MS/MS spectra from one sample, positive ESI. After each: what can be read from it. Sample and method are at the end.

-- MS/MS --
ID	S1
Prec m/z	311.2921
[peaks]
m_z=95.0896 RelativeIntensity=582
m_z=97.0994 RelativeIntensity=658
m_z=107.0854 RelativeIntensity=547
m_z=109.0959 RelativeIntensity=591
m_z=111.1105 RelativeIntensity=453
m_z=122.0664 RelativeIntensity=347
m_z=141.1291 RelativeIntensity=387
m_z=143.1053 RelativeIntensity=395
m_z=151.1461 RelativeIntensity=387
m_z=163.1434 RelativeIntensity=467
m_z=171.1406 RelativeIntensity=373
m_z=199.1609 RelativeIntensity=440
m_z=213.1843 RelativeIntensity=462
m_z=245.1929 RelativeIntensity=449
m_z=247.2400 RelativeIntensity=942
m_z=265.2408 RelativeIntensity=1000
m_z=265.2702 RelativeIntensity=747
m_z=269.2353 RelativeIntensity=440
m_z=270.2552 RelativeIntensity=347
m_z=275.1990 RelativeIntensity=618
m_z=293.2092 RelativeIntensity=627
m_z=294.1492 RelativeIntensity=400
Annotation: No confident formula. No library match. tR 7.7 min.

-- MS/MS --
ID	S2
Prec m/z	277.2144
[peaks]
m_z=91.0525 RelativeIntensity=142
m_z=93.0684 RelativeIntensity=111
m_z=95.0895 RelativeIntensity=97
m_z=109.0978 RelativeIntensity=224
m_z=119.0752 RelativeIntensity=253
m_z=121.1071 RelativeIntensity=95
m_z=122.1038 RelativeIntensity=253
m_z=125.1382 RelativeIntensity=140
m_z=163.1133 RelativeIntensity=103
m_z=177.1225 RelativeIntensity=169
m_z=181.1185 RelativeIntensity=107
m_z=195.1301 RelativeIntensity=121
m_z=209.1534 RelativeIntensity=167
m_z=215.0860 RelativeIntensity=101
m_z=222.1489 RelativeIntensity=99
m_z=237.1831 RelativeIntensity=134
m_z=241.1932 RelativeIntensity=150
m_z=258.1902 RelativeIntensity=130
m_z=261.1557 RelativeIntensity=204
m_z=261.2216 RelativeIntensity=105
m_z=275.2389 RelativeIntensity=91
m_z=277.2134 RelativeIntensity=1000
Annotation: Tentative composition C18H29O2+. A better scan would help confirm this. tR 7.4 min.

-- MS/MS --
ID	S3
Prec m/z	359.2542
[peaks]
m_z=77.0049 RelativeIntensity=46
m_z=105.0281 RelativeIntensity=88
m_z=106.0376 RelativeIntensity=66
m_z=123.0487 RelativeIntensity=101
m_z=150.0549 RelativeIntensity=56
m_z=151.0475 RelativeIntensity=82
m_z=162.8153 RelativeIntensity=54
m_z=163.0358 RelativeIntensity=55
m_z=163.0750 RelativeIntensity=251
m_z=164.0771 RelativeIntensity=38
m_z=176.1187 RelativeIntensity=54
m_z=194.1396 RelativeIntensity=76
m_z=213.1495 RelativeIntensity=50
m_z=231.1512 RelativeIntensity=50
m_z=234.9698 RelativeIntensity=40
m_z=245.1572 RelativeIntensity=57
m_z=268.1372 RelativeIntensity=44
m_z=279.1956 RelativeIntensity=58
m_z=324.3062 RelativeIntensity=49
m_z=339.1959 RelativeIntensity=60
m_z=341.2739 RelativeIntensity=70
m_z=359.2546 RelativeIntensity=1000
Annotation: Tentative composition C21H36NaO3+. Another ion of the same compound would help confirm this. tR 7.5 min.

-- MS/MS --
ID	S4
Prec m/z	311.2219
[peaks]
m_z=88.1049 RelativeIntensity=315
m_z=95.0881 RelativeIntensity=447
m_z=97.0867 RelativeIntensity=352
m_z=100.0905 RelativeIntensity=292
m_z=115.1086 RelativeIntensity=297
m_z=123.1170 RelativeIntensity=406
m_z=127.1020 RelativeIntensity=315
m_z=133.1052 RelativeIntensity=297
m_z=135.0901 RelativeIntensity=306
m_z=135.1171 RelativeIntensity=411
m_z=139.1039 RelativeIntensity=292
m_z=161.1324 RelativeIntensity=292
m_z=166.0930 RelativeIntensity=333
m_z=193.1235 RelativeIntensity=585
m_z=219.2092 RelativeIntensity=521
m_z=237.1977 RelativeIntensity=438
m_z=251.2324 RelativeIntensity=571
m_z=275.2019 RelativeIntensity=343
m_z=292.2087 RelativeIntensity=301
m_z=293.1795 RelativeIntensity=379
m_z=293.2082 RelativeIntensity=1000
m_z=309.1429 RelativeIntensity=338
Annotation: Tentative composition C18H31O4+. tR 7.5 min.

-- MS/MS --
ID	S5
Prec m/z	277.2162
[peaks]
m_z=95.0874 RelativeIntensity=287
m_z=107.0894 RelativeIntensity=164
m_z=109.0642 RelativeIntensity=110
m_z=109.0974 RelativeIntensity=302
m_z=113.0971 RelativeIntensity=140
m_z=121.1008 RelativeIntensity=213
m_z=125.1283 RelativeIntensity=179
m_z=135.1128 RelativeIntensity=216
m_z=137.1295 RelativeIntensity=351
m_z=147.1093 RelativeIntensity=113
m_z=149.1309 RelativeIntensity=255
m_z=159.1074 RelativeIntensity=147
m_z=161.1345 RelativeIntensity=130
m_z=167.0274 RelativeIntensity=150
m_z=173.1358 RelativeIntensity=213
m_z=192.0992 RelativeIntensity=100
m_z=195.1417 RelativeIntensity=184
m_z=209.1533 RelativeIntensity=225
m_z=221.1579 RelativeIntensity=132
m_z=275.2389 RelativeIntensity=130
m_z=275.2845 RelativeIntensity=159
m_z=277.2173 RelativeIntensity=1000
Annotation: Tentative composition C18H29O2+. Some main peaks are unassigned, so the spectrum may be mixed. tR 7.4 min.

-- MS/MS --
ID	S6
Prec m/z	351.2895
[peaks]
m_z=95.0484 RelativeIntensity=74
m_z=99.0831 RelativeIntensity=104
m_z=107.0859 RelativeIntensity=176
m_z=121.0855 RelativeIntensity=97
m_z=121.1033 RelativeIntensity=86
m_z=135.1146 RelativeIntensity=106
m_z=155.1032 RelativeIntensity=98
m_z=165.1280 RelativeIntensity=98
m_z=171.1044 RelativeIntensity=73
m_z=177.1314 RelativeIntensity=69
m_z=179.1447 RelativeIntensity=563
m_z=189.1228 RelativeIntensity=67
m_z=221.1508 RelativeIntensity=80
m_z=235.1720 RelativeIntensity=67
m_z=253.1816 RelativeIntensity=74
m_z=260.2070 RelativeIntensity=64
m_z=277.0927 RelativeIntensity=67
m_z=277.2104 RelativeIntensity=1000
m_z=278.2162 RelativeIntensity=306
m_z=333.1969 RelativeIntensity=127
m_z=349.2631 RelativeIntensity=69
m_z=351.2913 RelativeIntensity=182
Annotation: Tentative composition C22H39O3+. Some main peaks are unassigned, so the spectrum may be mixed. tR 7.8 min.

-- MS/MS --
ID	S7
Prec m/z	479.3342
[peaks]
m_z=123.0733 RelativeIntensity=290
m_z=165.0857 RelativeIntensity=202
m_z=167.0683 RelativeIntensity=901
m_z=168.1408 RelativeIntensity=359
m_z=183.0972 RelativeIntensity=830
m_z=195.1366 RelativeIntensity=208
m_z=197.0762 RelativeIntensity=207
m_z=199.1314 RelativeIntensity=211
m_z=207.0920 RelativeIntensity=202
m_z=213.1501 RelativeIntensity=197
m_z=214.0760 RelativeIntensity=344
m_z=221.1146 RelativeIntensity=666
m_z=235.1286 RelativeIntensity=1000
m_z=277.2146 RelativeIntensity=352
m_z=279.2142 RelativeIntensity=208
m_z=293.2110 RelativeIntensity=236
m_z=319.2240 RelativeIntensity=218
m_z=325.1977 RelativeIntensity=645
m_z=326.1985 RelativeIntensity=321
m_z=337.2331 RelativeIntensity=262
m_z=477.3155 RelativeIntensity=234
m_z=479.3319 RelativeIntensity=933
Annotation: Ion C26H48NaO6+, likely [M+Na]+ of C26H48O6; structure open. A better scan would help confirm this. Estimated probability 0.72. tR 7.4 min.
Annotated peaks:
  167.0683 = C7H12NaO3+
  213.1501 = C12H21O3+
  221.1146 = C11H18NaO3+
  235.1286 = C12H20NaO3+
  279.2142 = C14H31O5+
  319.2240 = C18H32NaO3+
  337.2331 = C18H34NaO4+
  479.3319 = precursor

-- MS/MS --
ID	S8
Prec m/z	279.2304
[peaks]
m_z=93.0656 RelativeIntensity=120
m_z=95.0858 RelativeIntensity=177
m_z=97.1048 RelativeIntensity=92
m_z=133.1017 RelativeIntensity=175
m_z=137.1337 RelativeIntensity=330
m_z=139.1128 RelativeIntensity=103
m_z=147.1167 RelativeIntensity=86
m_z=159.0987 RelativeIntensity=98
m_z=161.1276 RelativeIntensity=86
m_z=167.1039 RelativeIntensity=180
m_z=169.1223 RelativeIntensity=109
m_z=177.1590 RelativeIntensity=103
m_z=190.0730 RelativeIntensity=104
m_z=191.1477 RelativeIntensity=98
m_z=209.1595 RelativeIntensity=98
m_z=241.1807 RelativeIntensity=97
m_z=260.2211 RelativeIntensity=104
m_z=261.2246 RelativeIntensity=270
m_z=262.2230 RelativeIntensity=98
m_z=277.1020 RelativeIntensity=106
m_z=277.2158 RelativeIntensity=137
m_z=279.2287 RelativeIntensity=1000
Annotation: Tentative composition C18H31O2+. tR 7.7 min.

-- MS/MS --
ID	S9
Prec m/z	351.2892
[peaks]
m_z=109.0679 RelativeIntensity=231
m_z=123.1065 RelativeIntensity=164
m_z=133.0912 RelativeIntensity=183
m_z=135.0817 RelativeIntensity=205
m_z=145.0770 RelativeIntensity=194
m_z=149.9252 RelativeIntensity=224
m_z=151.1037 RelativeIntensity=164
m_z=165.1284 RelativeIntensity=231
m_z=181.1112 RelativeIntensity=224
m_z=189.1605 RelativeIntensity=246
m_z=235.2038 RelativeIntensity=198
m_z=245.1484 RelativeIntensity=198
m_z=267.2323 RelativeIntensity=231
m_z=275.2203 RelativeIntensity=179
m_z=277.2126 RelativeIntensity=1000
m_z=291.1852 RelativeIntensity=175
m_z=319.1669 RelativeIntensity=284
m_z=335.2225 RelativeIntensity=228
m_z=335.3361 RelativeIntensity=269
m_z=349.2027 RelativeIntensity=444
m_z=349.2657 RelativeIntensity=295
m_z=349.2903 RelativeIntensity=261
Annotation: Tentative composition C22H39O3+. A better scan would help confirm this. Some main peaks are unassigned, so the spectrum may be mixed. tR 7.8 min.

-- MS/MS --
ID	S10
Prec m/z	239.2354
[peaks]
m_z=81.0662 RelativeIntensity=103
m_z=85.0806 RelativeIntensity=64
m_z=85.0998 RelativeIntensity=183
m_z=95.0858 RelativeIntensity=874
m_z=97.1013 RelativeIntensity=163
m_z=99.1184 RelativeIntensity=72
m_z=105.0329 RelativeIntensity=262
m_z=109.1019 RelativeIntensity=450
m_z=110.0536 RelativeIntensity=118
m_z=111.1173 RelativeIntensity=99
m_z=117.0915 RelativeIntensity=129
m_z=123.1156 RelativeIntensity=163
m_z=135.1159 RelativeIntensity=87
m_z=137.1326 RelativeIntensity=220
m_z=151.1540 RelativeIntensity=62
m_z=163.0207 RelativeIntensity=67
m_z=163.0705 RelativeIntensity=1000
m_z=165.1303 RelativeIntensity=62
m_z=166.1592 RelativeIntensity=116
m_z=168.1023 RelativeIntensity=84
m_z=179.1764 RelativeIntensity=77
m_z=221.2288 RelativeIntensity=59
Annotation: Ion formula C16H31O+; adduct and structure open. Likely class: Fatty Acyls. Estimated probability 1.00. tR 7.6 min.
Annotated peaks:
  85.0998 = C6H13+
  95.0858 = C7H11+
  97.1013 = C7H13+
  99.1184 = C7H15+
  109.1019 = C8H13+
  111.1173 = C8H15+
  123.1156 = C9H15+
  137.1326 = C10H17+
  221.2288 = C16H29+ (loss of H2O)

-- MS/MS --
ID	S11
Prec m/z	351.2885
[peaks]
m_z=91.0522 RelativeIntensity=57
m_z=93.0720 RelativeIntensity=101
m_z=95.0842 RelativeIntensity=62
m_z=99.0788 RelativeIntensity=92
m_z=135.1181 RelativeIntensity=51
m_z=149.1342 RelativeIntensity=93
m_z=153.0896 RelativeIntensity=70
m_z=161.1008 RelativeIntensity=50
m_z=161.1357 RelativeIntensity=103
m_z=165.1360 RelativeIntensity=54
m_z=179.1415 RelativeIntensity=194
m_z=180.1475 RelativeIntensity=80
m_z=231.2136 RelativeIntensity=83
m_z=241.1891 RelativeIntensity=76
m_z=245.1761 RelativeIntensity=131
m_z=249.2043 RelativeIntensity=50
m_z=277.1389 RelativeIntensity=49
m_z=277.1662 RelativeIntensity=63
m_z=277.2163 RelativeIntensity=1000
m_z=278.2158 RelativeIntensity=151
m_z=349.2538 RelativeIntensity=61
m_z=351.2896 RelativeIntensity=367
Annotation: Tentative composition C22H39O3+. Estimated probability 0.81. tR 7.8 min.
Annotated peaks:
  95.0842 = C7H11+
  99.0788 = C6H11O+
  135.1181 = C10H15+
  149.1342 = C11H17+
  153.0896 = C9H13O2+
  179.1415 = C12H19O+
  277.2163 = C18H29O2+ (loss of C4H10O)
  351.2896 = precursor

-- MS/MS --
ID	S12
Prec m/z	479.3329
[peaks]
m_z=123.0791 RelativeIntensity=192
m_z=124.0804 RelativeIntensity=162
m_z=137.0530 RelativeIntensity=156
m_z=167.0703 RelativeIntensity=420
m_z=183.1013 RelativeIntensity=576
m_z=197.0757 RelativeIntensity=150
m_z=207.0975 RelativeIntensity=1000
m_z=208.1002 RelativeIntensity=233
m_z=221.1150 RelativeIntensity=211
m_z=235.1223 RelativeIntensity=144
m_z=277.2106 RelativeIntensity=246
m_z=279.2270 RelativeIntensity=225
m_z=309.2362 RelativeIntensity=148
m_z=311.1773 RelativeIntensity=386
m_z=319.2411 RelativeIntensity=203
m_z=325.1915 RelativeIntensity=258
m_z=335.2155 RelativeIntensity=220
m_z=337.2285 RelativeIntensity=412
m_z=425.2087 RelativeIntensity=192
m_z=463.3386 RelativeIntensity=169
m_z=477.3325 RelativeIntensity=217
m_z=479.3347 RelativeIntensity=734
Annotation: Tentative composition C26H48NaO6+. A better scan would help confirm this. tR 7.4 min.

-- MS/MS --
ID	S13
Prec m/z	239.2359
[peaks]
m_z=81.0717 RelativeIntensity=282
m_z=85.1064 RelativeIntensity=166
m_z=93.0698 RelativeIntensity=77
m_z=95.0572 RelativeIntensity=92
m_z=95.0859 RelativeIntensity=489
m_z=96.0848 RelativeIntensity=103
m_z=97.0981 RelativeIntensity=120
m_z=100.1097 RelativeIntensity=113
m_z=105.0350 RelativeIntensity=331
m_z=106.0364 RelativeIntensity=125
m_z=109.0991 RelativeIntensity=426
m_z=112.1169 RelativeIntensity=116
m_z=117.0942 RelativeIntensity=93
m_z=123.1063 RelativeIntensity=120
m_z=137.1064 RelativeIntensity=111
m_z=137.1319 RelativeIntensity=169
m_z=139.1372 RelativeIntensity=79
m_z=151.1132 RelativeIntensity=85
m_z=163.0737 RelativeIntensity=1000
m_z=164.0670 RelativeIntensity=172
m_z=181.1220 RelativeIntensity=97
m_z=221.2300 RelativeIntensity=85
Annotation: Tentative composition C16H31O+. Some main peaks are unassigned, so the spectrum may be mixed. tR 7.6 min.

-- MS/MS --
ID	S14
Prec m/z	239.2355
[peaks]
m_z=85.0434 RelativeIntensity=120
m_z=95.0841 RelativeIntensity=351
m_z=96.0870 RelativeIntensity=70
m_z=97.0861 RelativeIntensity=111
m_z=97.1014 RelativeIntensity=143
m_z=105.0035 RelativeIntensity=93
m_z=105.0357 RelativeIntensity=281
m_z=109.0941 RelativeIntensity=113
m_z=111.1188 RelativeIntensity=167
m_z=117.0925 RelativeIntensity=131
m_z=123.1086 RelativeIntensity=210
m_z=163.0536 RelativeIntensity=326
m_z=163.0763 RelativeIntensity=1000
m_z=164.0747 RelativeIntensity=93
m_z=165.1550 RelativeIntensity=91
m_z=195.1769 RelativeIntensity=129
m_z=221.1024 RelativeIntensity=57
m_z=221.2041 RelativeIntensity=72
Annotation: Tentative composition C16H31O+. A better scan would help confirm this. Some main peaks are unassigned, so the spectrum may be mixed. tR 7.7 min.

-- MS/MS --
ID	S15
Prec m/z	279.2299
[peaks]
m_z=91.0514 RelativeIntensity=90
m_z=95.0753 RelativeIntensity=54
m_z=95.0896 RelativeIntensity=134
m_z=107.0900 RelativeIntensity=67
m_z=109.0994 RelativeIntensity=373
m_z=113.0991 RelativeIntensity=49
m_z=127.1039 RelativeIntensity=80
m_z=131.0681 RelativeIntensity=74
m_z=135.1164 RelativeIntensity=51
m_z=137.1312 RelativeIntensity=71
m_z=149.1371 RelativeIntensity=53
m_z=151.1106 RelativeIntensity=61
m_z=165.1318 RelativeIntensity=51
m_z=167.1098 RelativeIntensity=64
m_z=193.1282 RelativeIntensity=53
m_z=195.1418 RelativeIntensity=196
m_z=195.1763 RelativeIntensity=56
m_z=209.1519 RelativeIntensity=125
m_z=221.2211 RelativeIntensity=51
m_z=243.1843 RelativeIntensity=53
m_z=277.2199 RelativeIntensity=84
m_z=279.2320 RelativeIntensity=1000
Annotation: Tentative composition C18H31O2+. A better scan would help confirm this. tR 7.7 min.

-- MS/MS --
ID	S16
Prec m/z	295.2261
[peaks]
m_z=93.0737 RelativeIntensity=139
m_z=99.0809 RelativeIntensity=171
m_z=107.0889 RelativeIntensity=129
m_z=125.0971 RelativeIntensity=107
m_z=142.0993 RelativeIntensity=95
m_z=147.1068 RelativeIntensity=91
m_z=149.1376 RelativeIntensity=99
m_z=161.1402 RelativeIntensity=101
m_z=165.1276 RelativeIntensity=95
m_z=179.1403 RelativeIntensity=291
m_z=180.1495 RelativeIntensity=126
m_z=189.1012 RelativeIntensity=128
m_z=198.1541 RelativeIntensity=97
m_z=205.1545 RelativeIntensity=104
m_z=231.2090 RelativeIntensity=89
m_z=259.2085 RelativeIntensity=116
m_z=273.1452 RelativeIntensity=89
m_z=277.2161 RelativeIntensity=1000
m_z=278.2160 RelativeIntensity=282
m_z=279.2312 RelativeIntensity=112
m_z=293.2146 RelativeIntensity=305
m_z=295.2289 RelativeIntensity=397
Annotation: Ion formula C18H31O3+; adduct and structure open. tR 7.6 min.

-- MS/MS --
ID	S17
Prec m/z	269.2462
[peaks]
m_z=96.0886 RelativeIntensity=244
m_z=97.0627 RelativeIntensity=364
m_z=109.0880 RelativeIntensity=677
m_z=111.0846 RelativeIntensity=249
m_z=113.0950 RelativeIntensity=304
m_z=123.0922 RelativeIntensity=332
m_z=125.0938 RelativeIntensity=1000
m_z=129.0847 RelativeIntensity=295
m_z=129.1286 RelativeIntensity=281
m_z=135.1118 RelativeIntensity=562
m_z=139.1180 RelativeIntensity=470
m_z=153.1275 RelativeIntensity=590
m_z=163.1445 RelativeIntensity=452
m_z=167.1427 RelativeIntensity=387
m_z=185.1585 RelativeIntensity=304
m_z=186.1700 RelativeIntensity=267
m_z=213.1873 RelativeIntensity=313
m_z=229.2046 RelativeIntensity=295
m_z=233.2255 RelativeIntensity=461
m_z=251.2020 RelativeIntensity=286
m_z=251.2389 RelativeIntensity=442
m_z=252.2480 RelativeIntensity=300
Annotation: Tentative composition C17H33O2+. Some main peaks are unassigned, so the spectrum may be mixed. tR 7.5 min.

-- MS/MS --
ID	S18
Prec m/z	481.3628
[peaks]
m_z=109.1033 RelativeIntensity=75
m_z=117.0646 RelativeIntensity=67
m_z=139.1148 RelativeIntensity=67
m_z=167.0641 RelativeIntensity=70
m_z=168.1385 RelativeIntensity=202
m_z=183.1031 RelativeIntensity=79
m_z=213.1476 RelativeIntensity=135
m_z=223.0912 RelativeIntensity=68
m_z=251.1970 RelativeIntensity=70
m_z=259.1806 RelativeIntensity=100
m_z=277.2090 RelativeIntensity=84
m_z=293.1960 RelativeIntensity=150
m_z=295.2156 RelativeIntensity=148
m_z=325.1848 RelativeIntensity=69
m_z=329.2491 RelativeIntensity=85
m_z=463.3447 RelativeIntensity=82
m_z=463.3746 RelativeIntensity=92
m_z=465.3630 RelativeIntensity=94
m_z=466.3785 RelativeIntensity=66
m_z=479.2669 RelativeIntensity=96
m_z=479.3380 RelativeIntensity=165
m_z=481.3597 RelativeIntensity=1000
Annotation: Tentative composition C30H50NaO3+. Another ion of the same compound would help confirm this. tR 7.7 min.

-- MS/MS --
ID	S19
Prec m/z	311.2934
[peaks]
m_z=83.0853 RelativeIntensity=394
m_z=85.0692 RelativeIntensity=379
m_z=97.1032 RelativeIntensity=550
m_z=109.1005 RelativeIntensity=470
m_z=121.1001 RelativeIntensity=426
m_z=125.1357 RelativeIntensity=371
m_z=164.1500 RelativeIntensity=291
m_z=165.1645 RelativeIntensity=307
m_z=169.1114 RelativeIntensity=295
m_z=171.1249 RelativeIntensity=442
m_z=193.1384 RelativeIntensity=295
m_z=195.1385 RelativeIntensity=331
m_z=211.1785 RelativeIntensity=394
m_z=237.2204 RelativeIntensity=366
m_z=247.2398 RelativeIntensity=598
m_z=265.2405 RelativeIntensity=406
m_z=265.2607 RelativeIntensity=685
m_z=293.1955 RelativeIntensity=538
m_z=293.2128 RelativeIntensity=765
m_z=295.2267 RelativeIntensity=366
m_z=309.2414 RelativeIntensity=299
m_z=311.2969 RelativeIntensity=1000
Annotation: Tentative composition C20H39O2+. Some main peaks are unassigned, so the spectrum may be mixed. tR 7.7 min.

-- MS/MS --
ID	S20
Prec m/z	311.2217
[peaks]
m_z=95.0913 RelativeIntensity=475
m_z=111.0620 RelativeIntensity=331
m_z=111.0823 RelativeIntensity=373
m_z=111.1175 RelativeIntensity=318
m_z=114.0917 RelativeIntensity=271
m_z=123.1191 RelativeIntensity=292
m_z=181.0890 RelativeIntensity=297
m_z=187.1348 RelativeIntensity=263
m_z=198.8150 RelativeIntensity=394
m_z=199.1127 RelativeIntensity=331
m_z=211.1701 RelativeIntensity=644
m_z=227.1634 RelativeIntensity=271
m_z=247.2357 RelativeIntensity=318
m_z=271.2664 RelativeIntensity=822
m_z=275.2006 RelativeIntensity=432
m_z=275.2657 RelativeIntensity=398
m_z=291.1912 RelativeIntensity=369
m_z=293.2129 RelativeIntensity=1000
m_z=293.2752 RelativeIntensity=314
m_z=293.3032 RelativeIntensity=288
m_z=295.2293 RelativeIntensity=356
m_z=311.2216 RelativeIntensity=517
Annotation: Tentative composition C18H31O4+. tR 7.8 min.

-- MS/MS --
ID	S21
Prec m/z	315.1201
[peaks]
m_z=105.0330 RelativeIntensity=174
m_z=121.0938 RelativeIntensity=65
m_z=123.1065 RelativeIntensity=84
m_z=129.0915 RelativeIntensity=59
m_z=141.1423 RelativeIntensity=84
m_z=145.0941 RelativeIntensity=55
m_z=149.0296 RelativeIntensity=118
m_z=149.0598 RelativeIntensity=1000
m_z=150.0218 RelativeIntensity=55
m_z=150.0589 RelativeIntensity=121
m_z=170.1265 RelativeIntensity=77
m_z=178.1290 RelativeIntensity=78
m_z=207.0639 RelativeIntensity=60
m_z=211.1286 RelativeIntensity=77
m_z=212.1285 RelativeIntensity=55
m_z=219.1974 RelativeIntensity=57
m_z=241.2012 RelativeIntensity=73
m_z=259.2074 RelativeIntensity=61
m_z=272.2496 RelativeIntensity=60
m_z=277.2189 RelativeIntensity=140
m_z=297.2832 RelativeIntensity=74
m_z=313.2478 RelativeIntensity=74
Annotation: [M+H]+ of C18H18O5; a weak lead is Diethylene glycol dibenzoate, O=C(OCCOCCOC(=O)c1ccccc1)c1ccccc1 or something close to it. Estimated probability 0.57. tR 7.8 min.
Candidates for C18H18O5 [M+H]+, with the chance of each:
  Diethylene glycol dibenzoate, O=C(OCCOCCOC(=O)c1ccccc1)c1ccccc1 (0.43)
  other (0.57)
Annotated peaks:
  105.0330 = C7H5O+
  129.0915 = C7H13O2+
  149.0598 = C9H9O2+
  207.0639 = C11H11O4+

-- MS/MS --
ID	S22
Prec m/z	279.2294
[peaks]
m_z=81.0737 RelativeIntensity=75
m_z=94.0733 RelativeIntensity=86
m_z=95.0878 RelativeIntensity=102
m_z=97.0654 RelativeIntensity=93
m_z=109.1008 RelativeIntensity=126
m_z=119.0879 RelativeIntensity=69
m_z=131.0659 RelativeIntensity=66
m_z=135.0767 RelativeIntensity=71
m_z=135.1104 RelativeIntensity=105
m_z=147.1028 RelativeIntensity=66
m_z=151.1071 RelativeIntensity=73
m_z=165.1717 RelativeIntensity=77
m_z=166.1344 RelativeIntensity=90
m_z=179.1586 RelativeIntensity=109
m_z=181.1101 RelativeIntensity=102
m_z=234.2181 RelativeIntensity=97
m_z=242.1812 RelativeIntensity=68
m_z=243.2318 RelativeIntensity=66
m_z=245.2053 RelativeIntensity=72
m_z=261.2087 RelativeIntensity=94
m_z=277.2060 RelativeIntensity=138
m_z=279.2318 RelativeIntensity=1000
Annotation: Tentative composition C18H31O2+. A better scan would help confirm this. tR 7.7 min.

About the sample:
Species: Homo sapiens
Acquired on: maXis
Extract: 80% methanol
Clinical group: deceased
Material: skin swab
Treatment: decomposition of donor body outdoors
Method: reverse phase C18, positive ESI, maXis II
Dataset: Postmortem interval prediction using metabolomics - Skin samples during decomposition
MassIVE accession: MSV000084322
